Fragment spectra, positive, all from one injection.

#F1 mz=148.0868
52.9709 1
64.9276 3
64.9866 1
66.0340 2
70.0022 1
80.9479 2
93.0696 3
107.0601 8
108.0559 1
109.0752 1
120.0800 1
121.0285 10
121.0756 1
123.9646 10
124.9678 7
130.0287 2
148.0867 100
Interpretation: Best ion formula, uncertain: C8H10N3+. Elutes at 520 s.

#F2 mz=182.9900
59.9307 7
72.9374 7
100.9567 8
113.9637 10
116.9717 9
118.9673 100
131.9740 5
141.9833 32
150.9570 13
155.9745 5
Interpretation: Reads as inorganic or metal-containing ion. Elutes at 524 s.

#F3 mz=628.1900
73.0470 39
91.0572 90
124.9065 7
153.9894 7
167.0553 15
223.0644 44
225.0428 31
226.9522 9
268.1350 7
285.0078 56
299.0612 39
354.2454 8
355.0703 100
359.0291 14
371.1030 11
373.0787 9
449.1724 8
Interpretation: Reads as siloxane background ion. Elutes at 532 s.

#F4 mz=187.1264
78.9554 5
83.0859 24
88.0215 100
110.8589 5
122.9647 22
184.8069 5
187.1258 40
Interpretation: [M+H]+ of C9H18N2S; best candidate, uncertain: 3-cyclohexyl-1,1-dimethylthiourea, CN(C)C(=S)NC1CCCCC1. Elutes at 523 s.
Candidates for C9H18N2S [M+H]+, with the chance of each: 62% 3-cyclohexyl-1,1-dimethylthiourea, CN(C)C(=S)NC1CCCCC1 | 38% other
Peak formulas, by exact mass: 187.1258 C9H19N2S+ (precursor) | 88.0215 C3H6NS+ (C6H13N lost) | 83.0859 C6H11+

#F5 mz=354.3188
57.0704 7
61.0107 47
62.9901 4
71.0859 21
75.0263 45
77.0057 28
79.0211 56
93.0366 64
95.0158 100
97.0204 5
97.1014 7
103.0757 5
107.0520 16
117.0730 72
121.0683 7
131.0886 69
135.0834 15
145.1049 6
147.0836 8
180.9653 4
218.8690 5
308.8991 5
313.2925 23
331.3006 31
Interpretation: Fragments with one fitting formula: 103.0757 C5H11O2+, 97.1014 C7H13+, 71.0859 C5H11+, 57.0704 C4H9+. Elutes at 522 s.

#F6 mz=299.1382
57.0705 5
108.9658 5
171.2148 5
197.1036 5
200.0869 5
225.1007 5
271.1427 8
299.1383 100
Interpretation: Composition C17H19N2O3+; not identified further. This scan alone may not settle the call. Elutes at 530 s.

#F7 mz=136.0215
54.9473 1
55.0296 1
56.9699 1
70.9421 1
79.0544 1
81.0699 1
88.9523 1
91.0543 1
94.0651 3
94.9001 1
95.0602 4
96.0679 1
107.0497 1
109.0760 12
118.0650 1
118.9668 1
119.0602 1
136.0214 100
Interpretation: Best ion formula, uncertain: C7H6NS+. This scan alone may not settle the call. Elutes at 532 s.

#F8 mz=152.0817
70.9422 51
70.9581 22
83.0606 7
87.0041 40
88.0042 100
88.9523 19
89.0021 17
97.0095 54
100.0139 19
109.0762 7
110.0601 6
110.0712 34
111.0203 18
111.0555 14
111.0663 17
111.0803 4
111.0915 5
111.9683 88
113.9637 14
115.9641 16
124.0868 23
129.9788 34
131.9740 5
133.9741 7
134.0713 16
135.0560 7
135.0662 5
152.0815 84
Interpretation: Best ion formula, uncertain: C7H10N3O+. Some main peaks are unassigned, so the spectrum may be mixed. Elutes at 516 s.

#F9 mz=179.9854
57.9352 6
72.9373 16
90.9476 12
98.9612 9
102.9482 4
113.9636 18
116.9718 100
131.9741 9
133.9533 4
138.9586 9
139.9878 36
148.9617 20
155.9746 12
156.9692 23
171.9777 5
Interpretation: Reads as iron adduct ion (FeC5H6N3O+). Elutes at 512 s.

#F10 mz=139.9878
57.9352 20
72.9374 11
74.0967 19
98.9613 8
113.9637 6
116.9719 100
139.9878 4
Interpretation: Reads as inorganic or metal-containing ion. Elutes at 522 s.

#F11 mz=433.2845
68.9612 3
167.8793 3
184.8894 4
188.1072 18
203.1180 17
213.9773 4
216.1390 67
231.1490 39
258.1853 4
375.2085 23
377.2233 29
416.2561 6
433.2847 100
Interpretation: [M+H]+ of C28H36N2O2, probably CCOc1ccc2c(c1)C(C)=CC(C)(C)N2c1cc(OCC)cc2c1NC(C)(C)C=C2C. Elutes at 518 s.
Candidates for C28H36N2O2 [M+H]+, with the chance of each: 78% CCOc1ccc2c(c1)C(C)=CC(C)(C)N2c1cc(OCC)cc2c1NC(C)(C)C=C2C | 4% CCOc1ccc2c(c1)C(C)=CC(C)(C)N2c1c(OCC)ccc2c1C(C)=CC(C)(C)N2 | 18% other
Peak formulas, by exact mass: 433.2847 C28H37N2O2+ (precursor) | 416.2561 C28H34NO2+ (NH3 lost) | 377.2233 C24H29N2O2+ (C4H8 lost) | 258.1853 C17H24NO+ | 231.1490 C14H19N2O+ | 216.1390 C14H18NO+ | 203.1180 C12H15N2O+ | 188.1072 C12H14NO+

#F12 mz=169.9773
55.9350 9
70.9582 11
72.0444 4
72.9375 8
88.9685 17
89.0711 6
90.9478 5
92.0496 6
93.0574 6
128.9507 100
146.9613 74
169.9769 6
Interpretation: Reads as inorganic or metal-containing ion. Elutes at 508 s.

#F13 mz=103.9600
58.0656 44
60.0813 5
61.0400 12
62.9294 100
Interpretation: Reads as inorganic or metal-containing ion. Elutes at 517 s.

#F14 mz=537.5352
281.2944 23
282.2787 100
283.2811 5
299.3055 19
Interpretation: Tentatively N-[2-(hexadecanoylamino)ethyl]hexadecanamide, CCCCCCCCCCCCCCCC(=O)NCCNC(=O)CCCCCCCCCCCCCCC or a related isomer (C34H68N2O2, [M+H]+). Likely class: Fatty Acyls. Elutes at 512 s.
Candidates for C34H68N2O2 [M+H]+, with the chance of each: 67% N-[2-(hexadecanoylamino)ethyl]hexadecanamide, CCCCCCCCCCCCCCCC(=O)NCCNC(=O)CCCCCCCCCCCCCCC | 33% other
Peak formulas, by exact mass: 299.3055 C18H39N2O+ | 282.2787 C18H36NO+ | 281.2944 C18H37N2+

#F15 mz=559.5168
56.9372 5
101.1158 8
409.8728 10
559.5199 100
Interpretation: Composition C34H68N2NaO2+; not identified further. Another ion of the same compound would help confirm this. Elutes at 514 s.

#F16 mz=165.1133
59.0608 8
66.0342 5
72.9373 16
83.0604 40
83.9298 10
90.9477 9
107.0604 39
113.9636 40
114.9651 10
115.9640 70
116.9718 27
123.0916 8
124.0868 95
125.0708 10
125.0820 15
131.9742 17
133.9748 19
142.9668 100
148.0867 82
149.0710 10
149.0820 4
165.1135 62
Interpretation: Best ion formula, uncertain: C8H13N4+. Elutes at 529 s.

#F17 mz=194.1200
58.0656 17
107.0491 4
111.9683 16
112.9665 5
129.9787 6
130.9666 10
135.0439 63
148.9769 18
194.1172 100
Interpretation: Ion C11H16NO2+, likely [M+H]+ of C11H15NO2; structure open. Elutes at 524 s.
Candidates for C11H15NO2 [M+H]+, with the chance of each: 7% Butyl 4-aminobenzoate, CCCCOC(=O)c1ccc(N)cc1 | 3% CNC(C)Cc1cccc(C(=O)O)c1 (in silico) | 3% 1,3-Benzodioxolylbutanamine, CCC(N)Cc1ccc2c(c1)OCO2 | 87% other
Peak formulas, by exact mass: 194.1172 C11H16NO2+ (precursor) | 135.0439 C8H7O2+ (C3H9N lost) | 107.0491 C7H7O+ (C4H9NO lost) | 58.0656 C3H8N+

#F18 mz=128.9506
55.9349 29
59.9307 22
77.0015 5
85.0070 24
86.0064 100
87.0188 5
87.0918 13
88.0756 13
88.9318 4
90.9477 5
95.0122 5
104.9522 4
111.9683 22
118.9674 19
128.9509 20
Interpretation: Reads as inorganic or metal-containing ion. This scan alone may not settle the call. Elutes at 514 s.

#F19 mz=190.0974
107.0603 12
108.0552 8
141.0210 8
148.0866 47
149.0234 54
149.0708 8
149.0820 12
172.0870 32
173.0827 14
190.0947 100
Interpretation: Losses from the precursor: H2O to 172.0870, C2H2O to 148.0866. Fragments with one fitting formula: 149.0820 C7H9N4+, 148.0866 C8H10N3+, 108.0552 C5H6N3+, 107.0603 C6H7N2+. Elutes at 525 s.

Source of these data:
Species: Mus musculus
Mass spectrometer: Q Exactive
Study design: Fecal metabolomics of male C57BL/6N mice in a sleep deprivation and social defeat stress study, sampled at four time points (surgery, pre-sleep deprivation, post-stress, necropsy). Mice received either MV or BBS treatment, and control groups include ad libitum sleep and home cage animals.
Run details: extract: methanol-water (1:1); sleep: sleep deprivation; material: stool; method: C18 reverse phase, positive mode, Q Exactive; time: post stress; treatment: MV; latitude and longitude as deposited: 42.06 N, 87.67 W; strain: C57BL/6N
Data set: ONR Primary - Stool
Tags: sleep, GNPS, ONR, Stool, Metabolomics
Accession: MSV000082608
